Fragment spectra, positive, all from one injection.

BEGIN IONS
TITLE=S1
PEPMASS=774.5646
69.070 50 C5H9+
87.044 115 C4H7O2+
89.060 532
91.953 87
95.086 53 C7H11+
97.102 50 C7H13+
133.086 271
184.074 999 C5H15NO4P+
309.279 446 C20H37O2+
310.282 120
END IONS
Ion formula probably C42H81NO9P+. Likely class: Glycerophospholipids. Estimated probability 0.71. tR 376 s. Collision energy 27.5.

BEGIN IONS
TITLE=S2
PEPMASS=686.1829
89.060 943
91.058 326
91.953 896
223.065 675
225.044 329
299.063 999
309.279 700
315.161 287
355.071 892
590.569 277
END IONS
Likely siloxane background ion. This scan alone may not settle the call. Estimated probability 0.93. tR 388 s. Collision energy 27.5.

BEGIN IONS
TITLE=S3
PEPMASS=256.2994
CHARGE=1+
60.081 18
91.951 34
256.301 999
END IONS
Ion formula C17H38N+; adduct and structure open. tR 390 s. Collision energy 27.5.

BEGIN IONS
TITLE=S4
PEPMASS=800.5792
87.044 67 C4H7O2+
89.060 260
91.950 111
133.087 124
146.982 56
184.074 999 C5H15NO4P+
185.077 45
309.280 189 C20H37O2+
310.283 49
617.456 100 C34H66O7P+ (loss of C10H17NO2)
END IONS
Tentatively the lipid PC 36:3;O (C44H82NO9P, [M+H]+). This scan alone may not settle the call. Estimated probability 0.68. The spectrum may be mixed. tR 393 s. Collision energy 27.5.

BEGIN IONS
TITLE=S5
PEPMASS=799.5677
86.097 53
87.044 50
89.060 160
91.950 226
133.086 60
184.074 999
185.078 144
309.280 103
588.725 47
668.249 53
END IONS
Probably PC 36:4;O, C44H80NO9P, as [M+H]+. What was isolated is the M+1 isotope of that ion. Estimated probability 0.79. tR 393 s. Collision energy 27.5.

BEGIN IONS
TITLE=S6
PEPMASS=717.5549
81.070 28
86.097 39
87.044 25
89.060 82
91.952 32
104.107 20
133.086 35
184.074 999 C5H15NO4P+
307.267 18
309.280 92 C20H37O2+
END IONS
Ion C39H78N2O7P+, likely [M+H]+ of C39H77N2O7P; structure open. Estimated probability 0.86. The spectrum may be mixed. tR 401 s. Collision energy 27.5.

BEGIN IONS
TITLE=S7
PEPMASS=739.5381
53.917 82
86.097 271 C5H12N+
89.060 245
91.950 365
133.086 181
283.263 148 C18H35O2+
309.281 163 C20H37O2+
556.472 999
635.565 96
680.465 383 C36H68NNaO7P+ (loss of C3H9N)
END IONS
Probably SM 34:2;O3, C39H77N2O7P, as [M+Na]+. Estimated probability 0.76. tR 401 s. Collision energy 27.5.

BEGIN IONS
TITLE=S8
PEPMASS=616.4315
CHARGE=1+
86.097 153 C5H12N+
91.950 343
104.108 999 C5H14NO+
146.982 151 C2H5NaO4P+
311.349 87
350.841 89
471.483 110 C30H63O3+ (loss of CHNNaO4P)
521.327 98
557.357 737 C28H55NaO7P+ (loss of C3H9N)
594.063 124
END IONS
Ion formula probably C31H64NNaO7P+. Likely class: Glycerophospholipids. Estimated probability 0.64. tR 402 s. Collision energy 27.5.

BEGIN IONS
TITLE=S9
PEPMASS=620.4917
91.948 80
91.954 120
104.107 61 C5H14NO+
109.102 94 C8H13+
124.007 369 C2H6NO3S+
334.242 999 C17H36NO3S+
352.253 734 C17H38NO4S+
584.474 143 C34H66NO4S+ (loss of 2 H2O)
591.921 64
602.478 120 C34H68NO5S+ (loss of H2O)
END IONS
Ion C34H70NO6S+, likely [M+H]+ of C34H69NO6S; structure open. Likely class: Fatty Acyls. Estimated probability 0.92. tR 403 s. Collision energy 27.5.
Candidates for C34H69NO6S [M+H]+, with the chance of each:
Sulfobacin A, CC(C)CCCCCCCCCCCC(O)CC(=O)NC(CS(=O)(=O)O)C(O)CCCCCCCCCCCC(C)C: 0.30
CCCCCCCCCCCCCCCC(O)C(=O)NC(CS(=O)(=O)O)C(O)CCCCCCCCCCCCCC: 0.22
something else: 0.48

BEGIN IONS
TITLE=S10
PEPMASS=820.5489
87.044 257 C4H7O2+
89.060 816
91.953 191
95.086 103 C7H11+
133.087 410
177.113 102
184.074 361
309.280 999
310.283 159
637.480 148
END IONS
Probably PC 36:4;O, C44H80NO9P, as [M+Na]+. Another ion of the same compound would help confirm this. Estimated probability 0.88. tR 404 s. Collision energy 27.5.

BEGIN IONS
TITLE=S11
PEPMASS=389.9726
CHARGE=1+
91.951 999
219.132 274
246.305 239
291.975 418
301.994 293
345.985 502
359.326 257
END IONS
Likely inorganic or metal-containing ion. Estimated probability 0.80. tR 404 s. Collision energy 27.5.

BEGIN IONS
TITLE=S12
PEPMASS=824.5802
86.097 93 C5H12N+
87.044 39
89.060 146
91.947 78
91.954 138
133.087 44
184.074 999
272.318 48
309.280 110
641.513 66
END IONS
Ion formula probably C44H84NNaO9P+. Likely class: Glycerophospholipids. Another ion of the same compound would help confirm this. Estimated probability 0.88. tR 409 s. Collision energy 27.5.

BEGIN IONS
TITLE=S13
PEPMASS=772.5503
69.070 25
86.097 38
87.044 35
89.060 135
91.952 72
133.086 85
135.117 25
184.074 999 C5H15NO4P+
309.279 171 C20H37O2+
310.283 65
END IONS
Probably PC 34:3;O, C42H78NO9P, as [M+H]+. This scan alone may not settle the call. Estimated probability 0.75. tR 412 s. Collision energy 27.5.

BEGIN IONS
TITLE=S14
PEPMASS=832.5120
87.044 285 C4H7O2+
89.060 599
91.951 419
95.086 128 C7H11+
133.086 370
184.074 999 C5H15NO4P+
283.264 254 C18H35O2+
309.279 483 C20H37O2+
563.335 128
715.379 145
END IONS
Ion C46H75NO10P+, likely [M+H]+ of C46H74NO10P; structure open. Estimated probability 0.71. The spectrum may be mixed. tR 412 s. Collision energy 27.5.

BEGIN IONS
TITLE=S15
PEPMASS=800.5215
86.097 200 C5H12N+
87.045 80 C4H7O2+
89.060 360
91.952 179
95.086 62 C7H11+
133.086 172
146.982 310
184.074 999 C5H15NO4P+
309.280 429 C20H37O2+
617.457 343
END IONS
Probably PC 38:8;O, C46H76NO9P, as [M+H-H2O]+. Estimated probability 0.76. The spectrum may be mixed. tR 412 s. Collision energy 27.5.

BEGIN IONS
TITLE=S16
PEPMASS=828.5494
86.097 103 C5H12N+
87.044 51 C4H7O2+
89.060 196
91.948 81
91.954 116
133.087 136
146.983 89
184.074 999 C5H15NO4P+
309.278 254 C20H37O2+
645.476 149
END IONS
Ion C48H79NO8P+, likely [M+H-H2O]+ of C48H80NO9P; structure open. Estimated probability 0.71. tR 414 s. Collision energy 27.5.

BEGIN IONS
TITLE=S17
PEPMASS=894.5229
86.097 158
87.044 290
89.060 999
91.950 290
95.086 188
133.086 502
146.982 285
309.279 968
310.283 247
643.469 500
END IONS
Low-mass fragments fit 95.086 C7H11+, 89.060 C4H9O2+, 87.044 C4H7O2+, 86.097 C5H12N+. Possible markers: 89.060 (polyethylene glycol unit), 86.097 (leucine or isoleucine immonium). The spectrum may be mixed. tR 414 s. Collision energy 27.5.

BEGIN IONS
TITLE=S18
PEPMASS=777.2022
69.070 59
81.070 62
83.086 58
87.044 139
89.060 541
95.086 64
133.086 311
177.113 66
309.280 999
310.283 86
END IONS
Low-mass fragments fit 95.086 C7H11+, 89.060 C4H9O2+, 87.044 C4H7O2+, 83.086 C6H11+, 81.070 C6H9+, 69.070 C5H9+. Possible markers: 89.060 (polyethylene glycol unit). The spectrum may be mixed. tR 417 s. Collision energy 27.5.

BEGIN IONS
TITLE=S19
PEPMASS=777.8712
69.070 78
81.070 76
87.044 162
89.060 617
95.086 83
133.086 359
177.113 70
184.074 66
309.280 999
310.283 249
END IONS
Low-mass fragments fit 95.086 C7H11+, 89.060 C4H9O2+, 87.044 C4H7O2+, 81.070 C6H9+, 69.070 C5H9+. Possible markers: 89.060 (polyethylene glycol unit). The spectrum may be mixed. tR 420 s. Collision energy 27.5.

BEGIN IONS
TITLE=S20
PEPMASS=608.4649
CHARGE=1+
86.097 33
91.954 34
104.107 11
184.074 999 C5H15NO4P+
369.804 11
455.120 12
END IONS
Ion C32H67NO7P+, likely [M+H]+ of C32H66NO7P; structure open. Likely class: Glycerophospholipids. Estimated probability 0.99. tR 420 s. Collision energy 27.5.

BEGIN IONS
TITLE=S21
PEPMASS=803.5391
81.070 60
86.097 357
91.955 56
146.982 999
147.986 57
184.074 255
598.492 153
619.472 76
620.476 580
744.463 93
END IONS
Probably PC 36:5, C44H78NO8P, as [M+Na]+. What was isolated is the M+1 isotope of that ion. Estimated probability 0.77. tR 422 s. Collision energy 27.5.

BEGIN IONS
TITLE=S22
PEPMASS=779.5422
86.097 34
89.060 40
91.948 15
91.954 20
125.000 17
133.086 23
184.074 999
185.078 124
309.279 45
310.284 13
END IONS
Probably PC 36:6, C44H76NO8P, as [M+H]+. What was isolated is the M+1 isotope of that ion. Estimated probability 0.72. tR 425 s. Collision energy 27.5.

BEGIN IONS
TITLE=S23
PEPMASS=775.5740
86.097 22
89.060 40
91.952 66
125.001 19
133.086 15
184.074 999 C5H15NO4P+
185.076 14
305.812 13
309.281 33
704.006 13
END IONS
Ion C45H80N2O6P+, likely [M+H]+ of C45H79N2O6P; structure open. Estimated probability 0.85. tR 425 s. Collision energy 27.5.

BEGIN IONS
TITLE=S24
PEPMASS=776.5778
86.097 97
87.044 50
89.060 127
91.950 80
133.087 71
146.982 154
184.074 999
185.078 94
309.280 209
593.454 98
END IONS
Probably SM 40:7;O2, C45H79N2O6P, as [M+H]+. What was isolated is the M+1 isotope of that ion. Estimated probability 0.81. The spectrum may be mixed. tR 426 s. Collision energy 27.5.

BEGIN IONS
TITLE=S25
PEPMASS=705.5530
86.097 32
91.954 14
104.107 16
184.074 999 C5H15NO4P+
185.078 29
186.079 17
END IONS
Ion C38H78N2O7P+, likely [M+H]+ of C38H77N2O7P; structure open. Estimated probability 0.74. tR 428 s. Collision energy 27.5.

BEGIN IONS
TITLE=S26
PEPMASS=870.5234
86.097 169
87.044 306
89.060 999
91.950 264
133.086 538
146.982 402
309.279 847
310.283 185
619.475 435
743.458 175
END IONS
Low-mass fragments fit 89.060 C4H9O2+, 87.044 C4H7O2+, 86.097 C5H12N+. Possible markers: 89.060 (polyethylene glycol unit), 86.097 (leucine or isoleucine immonium). The spectrum may be mixed. tR 429 s. Collision energy 27.5.

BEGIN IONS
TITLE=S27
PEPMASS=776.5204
69.070 33
86.097 126 C5H12N+
89.060 107
91.952 179
133.087 55
146.982 188 C2H5NaO4P+
184.074 999
185.078 64
309.280 203
593.456 149
END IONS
Ion formula probably C42H76NNaO8P+. Likely class: Glycerophospholipids. This scan alone may not settle the call. Estimated probability 0.90. The spectrum may be mixed. tR 429 s. Collision energy 27.5.

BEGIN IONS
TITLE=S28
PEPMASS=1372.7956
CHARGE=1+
126.055 293 C6H8NO2+
138.056 216 C7H8NO2+
144.066 194 C6H10NO3+
168.066 119 C8H10NO3+
186.077 533 C8H12NO4+
204.087 999 C8H14NO5+
264.269 715 C18H34N+
290.088 183 C11H16NO8+
502.497 103
520.510 148
END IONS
[M+H]+ of C65H117N3O27; a weak lead is CCCCCCCCCCCCCC=CC(O)C(COC1OC(CO)C(OC2OC(CO)C(OC3OC(CO)C(O)C(O)C3NC(C)=O)C(OC3(C(=O)O)CC(O)C(NC(=O)CO)C(C(O)C(O)CO)O3)C2O)C(O)C1O)NC(=O)CCCCCCCCCCCCCCC or something close to it. Likely class: Sphingolipids. Estimated probability 0.52. tR 429 s. Collision energy 27.5.
Candidates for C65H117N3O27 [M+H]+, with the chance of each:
CCCCCCCCCCCCCC=CC(O)C(COC1OC(CO)C(OC2OC(CO)C(OC3OC(CO)C(O)C(O)C3NC(C)=O)C(OC3(C(=O)O)CC(O)C(NC(=O)CO)C(C(O)C(O)CO)O3)C2O)C(O)C1O)NC(=O)CCCCCCCCCCCCCCC: 0.38
something else: 0.62

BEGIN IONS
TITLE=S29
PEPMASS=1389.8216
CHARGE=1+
126.056 186 C6H8NO2+
138.056 154 C7H8NO2+
144.066 162 C6H10NO3+
186.077 590 C8H12NO4+
204.088 999 C8H14NO5+
264.269 582 C18H34N+
282.278 137
290.089 135 C11H16NO8+
520.509 164
540.477 120
END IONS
Ion C65H121N4O27+, likely [M+NH4]+ of C65H117N3O27; structure open. Estimated probability 0.75. tR 429 s. Collision energy 27.5.
Candidates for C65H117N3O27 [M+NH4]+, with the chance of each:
CCCCCCCCCCCCCC=CC(O)C(COC1OC(CO)C(OC2OC(CO)C(OC3OC(CO)C(O)C(O)C3NC(C)=O)C(OC3(C(=O)O)CC(O)C(NC(=O)CO)C(C(O)C(O)CO)O3)C2O)C(O)C1O)NC(=O)CCCCCCCCCCCCCCC: 0.17
something else: 0.83

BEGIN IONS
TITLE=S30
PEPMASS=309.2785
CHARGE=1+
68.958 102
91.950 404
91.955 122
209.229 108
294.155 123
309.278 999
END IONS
Ion formula probably C20H37O2+. tR 431 s. Collision energy 27.5.

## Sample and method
Species: Mus musculus
Acquired on: Thermo Q Exactive Orbitrap
Material: blood plasma
Treatment: vehicle
Medium: control diet
Run details: diet: ctrl; chromatography: Reversed phase; Thermo Acclaim C30 (150 x 2.1mm,3um); sample source: Plasma
Study: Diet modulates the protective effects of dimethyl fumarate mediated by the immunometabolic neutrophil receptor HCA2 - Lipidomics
